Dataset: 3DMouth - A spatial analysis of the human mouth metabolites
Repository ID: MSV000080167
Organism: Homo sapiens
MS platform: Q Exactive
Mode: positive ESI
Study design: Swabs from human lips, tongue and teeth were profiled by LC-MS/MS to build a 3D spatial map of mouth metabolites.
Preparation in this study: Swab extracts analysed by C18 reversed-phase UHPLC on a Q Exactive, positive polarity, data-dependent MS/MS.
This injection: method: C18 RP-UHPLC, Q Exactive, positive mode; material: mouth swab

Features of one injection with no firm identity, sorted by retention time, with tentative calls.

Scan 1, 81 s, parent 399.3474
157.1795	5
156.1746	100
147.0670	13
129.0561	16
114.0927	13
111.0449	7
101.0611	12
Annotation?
Tentative composition C24H47O4+. The call may need more than this one scan. Some main peaks are unassigned, so the spectrum may be mixed.

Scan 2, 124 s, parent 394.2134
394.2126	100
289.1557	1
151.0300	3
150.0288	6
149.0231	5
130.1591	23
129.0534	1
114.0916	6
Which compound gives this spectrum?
Tentative formulas, best first: C23H28N3O3+ 0.63. The first would be C23H27N3O3 as [M+H]+. Assuming C23H28N3O3+: peaks explained: 289.1557 C16H21N2O3+, 150.0288 C6H4N3O2+, 149.0231 C8H5O3+, 130.1591 C8H20N+, 114.0916 C6H12NO+. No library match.

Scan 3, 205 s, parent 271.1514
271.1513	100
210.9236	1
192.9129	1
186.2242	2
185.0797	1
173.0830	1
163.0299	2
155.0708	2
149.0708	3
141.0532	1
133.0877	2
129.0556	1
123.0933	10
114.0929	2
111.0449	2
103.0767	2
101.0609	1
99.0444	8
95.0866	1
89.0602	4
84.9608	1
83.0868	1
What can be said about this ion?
Fragments with one fitting formula: 123.0933 C7H11N2+, 114.0929 C6H12NO+, 103.0767 C5H11O2+, 95.0866 C7H11+, 89.0602 C4H9O2+, 83.0868 C6H11+. Tentative formulas, best first: C10H19N6O3+ 0.13. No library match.

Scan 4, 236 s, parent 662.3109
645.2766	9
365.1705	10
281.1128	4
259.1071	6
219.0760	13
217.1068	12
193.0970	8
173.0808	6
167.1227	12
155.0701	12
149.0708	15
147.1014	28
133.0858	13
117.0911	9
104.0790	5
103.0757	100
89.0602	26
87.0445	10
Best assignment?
Fragments with one fitting formula: 89.0602 C4H9O2+, 87.0445 C4H7O2+. No confident formula. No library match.

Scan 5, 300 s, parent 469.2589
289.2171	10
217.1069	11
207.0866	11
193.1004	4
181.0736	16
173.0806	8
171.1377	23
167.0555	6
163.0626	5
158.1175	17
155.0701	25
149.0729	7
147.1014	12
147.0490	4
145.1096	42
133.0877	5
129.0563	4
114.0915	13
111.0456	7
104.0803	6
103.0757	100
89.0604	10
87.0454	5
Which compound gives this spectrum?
Fragments with one fitting formula: 111.0456 C6H7O2+, 89.0604 C4H9O2+. No confident formula. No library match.

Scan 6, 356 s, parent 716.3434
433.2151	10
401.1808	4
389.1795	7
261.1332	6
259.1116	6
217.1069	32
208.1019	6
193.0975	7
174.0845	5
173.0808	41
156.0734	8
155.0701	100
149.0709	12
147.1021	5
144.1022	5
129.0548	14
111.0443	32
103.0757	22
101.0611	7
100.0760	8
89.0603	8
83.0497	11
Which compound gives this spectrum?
Fragments with one fitting formula: 101.0611 C5H9O2+, 89.0603 C4H9O2+. No confident formula. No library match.
